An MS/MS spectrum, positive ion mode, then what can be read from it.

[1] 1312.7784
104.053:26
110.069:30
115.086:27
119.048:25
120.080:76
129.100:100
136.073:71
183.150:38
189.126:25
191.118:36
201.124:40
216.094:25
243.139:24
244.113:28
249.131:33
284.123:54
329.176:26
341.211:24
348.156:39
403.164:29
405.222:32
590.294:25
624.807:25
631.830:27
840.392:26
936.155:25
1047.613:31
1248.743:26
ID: Low-mass fragments fit 115.086 C5H11N2O+. Eluted at 6.5 min.

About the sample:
Organism: Homo sapiens
MS platform: maXis
Sample: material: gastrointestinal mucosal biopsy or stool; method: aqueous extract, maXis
Project: Human dataset
MassIVE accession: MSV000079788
